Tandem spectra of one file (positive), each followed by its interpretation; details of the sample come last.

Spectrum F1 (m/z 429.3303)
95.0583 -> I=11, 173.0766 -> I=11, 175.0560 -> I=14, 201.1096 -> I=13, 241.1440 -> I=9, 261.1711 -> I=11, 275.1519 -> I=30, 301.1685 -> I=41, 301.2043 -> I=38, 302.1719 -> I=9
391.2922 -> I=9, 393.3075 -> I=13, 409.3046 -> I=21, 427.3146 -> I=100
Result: Neutral losses: 2 H2O to 393.3075. No formula scored well. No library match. RT = 5.5 min

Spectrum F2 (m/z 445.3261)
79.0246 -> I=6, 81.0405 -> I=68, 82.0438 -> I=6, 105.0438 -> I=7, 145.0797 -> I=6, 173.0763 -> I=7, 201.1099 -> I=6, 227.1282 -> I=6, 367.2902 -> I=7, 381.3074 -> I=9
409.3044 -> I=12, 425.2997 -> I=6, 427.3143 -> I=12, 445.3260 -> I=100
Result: Neutral losses: H2O to 427.3143, 2 H2O to 409.3044, CH2O2 + H2O to 381.3074. No formula scored well. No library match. RT = 5.3 min

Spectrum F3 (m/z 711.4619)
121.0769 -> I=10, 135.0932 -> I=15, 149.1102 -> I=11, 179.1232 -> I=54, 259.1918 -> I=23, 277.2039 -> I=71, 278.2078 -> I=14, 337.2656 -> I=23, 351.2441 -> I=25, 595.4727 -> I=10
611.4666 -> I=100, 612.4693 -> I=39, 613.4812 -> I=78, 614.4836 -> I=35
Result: Neutral losses: H3PO4 to 613.4812. No formula scored well. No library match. RT = 6.0 min

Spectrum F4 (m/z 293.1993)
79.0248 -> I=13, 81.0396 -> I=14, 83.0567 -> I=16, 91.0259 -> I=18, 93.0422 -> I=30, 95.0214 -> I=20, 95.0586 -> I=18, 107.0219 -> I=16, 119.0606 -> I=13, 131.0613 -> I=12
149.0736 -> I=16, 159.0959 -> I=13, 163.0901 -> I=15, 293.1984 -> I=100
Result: Fragments with one fitting formula: 119.0606 C7H7N2+. No formula scored well. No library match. RT = 4.6 min

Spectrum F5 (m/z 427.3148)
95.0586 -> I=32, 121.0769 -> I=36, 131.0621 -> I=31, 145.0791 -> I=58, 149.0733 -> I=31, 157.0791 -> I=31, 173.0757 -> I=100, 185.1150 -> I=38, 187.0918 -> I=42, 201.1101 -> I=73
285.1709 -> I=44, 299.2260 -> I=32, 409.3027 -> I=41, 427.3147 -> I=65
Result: Neutral losses: H2O to 409.3027. No formula scored well. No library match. RT = 5.5 min

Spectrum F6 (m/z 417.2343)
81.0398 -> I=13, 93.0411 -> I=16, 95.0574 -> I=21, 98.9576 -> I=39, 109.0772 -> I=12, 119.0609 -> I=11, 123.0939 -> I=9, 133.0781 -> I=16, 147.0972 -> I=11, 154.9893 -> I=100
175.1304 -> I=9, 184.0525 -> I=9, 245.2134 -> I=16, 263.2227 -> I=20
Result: Fragments with one fitting formula: 119.0609 C7H7N2+. No formula scored well. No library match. RT = 5.1 min

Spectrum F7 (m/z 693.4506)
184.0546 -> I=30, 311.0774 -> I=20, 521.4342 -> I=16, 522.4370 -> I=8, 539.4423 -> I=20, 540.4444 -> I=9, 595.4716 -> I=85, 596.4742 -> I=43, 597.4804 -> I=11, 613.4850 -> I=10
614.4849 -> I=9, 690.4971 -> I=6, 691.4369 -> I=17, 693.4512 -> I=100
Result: Tentative composition C39H66O8P+. A better scan would help confirm this. RT = 6.0 min

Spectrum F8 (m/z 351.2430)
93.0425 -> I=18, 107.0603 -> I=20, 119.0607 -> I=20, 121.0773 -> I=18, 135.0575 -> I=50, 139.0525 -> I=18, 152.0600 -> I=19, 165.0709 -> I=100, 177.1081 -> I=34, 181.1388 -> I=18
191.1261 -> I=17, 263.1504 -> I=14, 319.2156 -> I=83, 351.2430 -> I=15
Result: Tentative composition C23H31N2O+. A better scan would help confirm this. RT = 5.4 min

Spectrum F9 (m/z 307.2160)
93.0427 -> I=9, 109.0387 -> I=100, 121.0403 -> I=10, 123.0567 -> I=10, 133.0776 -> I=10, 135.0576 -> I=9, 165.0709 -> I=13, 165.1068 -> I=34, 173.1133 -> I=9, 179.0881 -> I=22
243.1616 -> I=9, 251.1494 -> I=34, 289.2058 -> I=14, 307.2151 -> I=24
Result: Neutral losses: H2O to 289.2058. No formula scored well. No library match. RT = 5.0 min

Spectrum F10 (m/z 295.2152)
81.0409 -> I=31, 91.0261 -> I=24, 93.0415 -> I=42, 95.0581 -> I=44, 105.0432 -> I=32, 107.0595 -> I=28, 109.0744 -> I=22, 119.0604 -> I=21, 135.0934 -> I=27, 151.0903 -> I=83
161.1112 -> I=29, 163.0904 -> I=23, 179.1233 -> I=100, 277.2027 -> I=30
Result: Fragments with one fitting formula: 119.0604 C7H7N2+, 107.0595 C6H7N2+. No formula scored well. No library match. RT = 5.1 min

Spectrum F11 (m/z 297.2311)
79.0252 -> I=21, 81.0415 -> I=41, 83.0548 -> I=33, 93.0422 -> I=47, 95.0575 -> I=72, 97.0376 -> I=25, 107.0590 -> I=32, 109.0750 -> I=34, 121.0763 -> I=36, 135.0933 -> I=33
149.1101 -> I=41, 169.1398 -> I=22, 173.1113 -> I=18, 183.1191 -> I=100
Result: Fragments with one fitting formula: 121.0763 C7H9N2+. No formula scored well. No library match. RT = 5.4 min

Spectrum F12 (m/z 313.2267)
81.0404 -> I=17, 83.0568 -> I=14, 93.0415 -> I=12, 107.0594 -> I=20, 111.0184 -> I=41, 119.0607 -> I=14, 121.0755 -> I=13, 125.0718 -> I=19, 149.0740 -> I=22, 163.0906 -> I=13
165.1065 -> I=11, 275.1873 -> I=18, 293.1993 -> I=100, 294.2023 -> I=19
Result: Fragments with one fitting formula: 125.0718 C6H9N2O+, 121.0755 C7H9N2+, 119.0607 C7H7N2+, 111.0184 C4H3N2O2+. No formula scored well. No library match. RT = 4.7 min

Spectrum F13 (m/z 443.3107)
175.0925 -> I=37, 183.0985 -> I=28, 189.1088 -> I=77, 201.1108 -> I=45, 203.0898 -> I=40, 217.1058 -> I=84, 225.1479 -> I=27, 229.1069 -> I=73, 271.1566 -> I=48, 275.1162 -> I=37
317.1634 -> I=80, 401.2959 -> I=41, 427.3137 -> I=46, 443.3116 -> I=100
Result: No formula scored well. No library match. RT = 5.6 min

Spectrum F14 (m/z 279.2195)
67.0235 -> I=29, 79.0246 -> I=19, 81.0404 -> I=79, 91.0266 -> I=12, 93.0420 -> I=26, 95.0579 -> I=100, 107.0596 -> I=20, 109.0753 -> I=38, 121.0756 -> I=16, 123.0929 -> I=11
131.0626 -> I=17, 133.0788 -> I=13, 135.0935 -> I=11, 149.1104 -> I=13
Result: Fragments with one fitting formula: 121.0756 C7H9N2+. No formula scored well. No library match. RT = 5.0 min

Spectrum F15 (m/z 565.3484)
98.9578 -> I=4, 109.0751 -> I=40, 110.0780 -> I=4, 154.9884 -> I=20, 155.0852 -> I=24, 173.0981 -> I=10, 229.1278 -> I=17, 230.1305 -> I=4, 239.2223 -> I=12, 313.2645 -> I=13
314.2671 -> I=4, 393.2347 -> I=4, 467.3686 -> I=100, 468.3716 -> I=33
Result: Neutral losses: H3PO4 to 467.3686. Fragments with one fitting formula: 155.0852 C12H11+. No formula scored well. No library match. RT = 6.1 min

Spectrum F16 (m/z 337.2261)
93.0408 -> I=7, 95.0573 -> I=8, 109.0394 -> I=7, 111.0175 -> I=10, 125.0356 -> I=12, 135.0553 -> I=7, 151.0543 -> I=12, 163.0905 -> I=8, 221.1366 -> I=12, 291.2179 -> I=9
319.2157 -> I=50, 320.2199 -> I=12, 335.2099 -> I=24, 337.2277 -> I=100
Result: Neutral losses: H2O to 319.2157. Fragments with one fitting formula: 109.0394 C5H5N2O+. No formula scored well. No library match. RT = 4.8 min

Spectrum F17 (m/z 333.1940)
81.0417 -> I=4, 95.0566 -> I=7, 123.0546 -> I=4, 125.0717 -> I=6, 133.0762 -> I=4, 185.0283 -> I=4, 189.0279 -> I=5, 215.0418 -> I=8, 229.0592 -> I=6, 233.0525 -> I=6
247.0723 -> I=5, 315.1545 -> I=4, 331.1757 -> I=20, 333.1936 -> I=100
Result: Fragments with one fitting formula: 133.0762 C8H9N2+, 125.0717 C6H9N2O+. No formula scored well. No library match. RT = 4.6 min

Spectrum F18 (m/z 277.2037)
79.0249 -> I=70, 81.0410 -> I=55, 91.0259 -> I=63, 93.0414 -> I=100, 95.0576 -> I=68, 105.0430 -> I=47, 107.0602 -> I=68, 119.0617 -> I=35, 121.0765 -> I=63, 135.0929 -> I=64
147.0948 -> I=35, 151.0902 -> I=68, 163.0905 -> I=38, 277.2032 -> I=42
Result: Fragments with one fitting formula: 107.0602 C6H7N2+. No formula scored well. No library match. RT = 5.1 min

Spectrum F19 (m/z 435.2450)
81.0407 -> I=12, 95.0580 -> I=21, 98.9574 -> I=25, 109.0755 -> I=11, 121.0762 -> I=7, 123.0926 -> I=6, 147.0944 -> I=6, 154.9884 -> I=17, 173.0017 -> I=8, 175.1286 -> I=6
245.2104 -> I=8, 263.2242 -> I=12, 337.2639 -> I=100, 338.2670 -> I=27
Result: Fragments with one fitting formula: 123.0926 C7H11N2+, 121.0762 C7H9N2+, 109.0755 C6H9N2+. No formula scored well. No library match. RT = 5.0 min

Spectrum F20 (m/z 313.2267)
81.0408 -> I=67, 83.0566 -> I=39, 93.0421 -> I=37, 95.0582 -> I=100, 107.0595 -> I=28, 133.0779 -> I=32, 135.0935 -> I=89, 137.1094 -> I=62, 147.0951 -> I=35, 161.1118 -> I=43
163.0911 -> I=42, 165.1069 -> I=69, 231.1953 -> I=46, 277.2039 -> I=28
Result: Neutral losses: 2 H2O to 277.2039. Fragments with one fitting formula: 107.0595 C6H7N2+. No formula scored well. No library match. RT = 5.1 min

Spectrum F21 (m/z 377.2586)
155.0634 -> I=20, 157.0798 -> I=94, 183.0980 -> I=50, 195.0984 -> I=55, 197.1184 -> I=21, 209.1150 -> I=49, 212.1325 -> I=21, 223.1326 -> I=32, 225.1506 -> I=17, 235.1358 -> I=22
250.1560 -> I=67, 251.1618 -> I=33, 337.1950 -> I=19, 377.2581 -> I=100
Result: No formula scored well. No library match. RT = 5.8 min

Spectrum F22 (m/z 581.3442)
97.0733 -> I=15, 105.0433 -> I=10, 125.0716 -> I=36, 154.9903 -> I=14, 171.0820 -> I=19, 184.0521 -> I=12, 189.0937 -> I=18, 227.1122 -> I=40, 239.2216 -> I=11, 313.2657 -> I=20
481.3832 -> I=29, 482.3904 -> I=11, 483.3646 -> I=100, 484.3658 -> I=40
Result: Neutral losses: H3PO4 to 483.3646. Fragments with one fitting formula: 125.0716 C6H9N2O+. No formula scored well. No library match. RT = 5.7 min

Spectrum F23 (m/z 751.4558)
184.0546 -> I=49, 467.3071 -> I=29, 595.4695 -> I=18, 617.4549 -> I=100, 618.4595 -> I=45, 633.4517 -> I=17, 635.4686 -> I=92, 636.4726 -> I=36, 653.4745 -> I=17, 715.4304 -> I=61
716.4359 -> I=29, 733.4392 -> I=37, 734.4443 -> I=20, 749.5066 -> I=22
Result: Neutral losses: 2 H2O to 715.4304, H3PO4 to 653.4745. No formula scored well. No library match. RT = 6.0 min

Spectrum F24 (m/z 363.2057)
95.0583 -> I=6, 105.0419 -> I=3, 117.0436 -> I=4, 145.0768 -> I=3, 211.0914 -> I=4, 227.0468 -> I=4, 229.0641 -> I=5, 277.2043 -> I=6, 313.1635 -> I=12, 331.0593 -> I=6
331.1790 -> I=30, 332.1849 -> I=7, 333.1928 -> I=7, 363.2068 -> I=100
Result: Neutral losses: CH4O to 331.1790, C3H2O3 to 277.2043. No formula scored well. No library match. RT = 4.7 min

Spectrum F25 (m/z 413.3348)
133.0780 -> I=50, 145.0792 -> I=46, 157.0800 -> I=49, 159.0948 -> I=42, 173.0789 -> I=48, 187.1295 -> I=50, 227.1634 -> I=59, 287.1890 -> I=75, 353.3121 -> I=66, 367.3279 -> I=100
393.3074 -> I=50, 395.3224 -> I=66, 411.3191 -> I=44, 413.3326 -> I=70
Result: Neutral losses: H2O to 395.3224, CH2O2 to 367.3279, C2H4O2 to 353.3121. No formula scored well. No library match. RT = 5.7 min

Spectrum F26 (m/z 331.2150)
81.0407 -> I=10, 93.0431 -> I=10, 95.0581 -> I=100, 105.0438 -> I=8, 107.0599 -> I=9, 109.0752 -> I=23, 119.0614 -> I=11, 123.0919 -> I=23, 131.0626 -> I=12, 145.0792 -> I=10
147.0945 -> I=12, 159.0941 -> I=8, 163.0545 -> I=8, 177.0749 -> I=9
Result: Fragments with one fitting formula: 123.0919 C7H11N2+, 109.0752 C6H9N2+, 107.0599 C6H7N2+. No formula scored well. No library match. RT = 5.9 min

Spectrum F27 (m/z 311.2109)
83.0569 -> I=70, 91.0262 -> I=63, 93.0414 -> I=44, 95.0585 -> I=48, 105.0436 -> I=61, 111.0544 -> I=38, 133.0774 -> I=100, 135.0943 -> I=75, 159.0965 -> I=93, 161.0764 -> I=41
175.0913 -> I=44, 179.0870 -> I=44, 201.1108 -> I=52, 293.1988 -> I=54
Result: Neutral losses: H2O to 293.1988. Fragments with one fitting formula: 111.0544 C5H7N2O+. No formula scored well. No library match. RT = 5.0 min

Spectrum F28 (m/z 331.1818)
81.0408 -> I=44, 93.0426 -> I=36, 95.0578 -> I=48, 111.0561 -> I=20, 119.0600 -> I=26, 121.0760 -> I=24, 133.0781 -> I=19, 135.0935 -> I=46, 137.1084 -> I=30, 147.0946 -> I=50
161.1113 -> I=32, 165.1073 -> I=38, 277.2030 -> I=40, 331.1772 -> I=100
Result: Fragments with one fitting formula: 121.0760 C7H9N2+, 119.0600 C7H7N2+, 111.0561 C5H7N2O+. No formula scored well. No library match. RT = 4.7 min

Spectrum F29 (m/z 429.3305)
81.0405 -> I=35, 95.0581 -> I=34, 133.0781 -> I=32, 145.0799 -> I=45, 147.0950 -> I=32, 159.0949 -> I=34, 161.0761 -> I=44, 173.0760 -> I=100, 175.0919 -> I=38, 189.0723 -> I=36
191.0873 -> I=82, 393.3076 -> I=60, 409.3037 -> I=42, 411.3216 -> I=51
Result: Neutral losses: 2 H2O to 393.3076. No formula scored well. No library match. RT = 6.0 min

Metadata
Source given for the study: Several mushrooms species
Mass spectrometer: impact HD
Setting: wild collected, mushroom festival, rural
Material: mushroom fruiting body tissue
Extract: methanol
Data set: Mount Pisgah Mushrooms 2019 Samples
MassIVE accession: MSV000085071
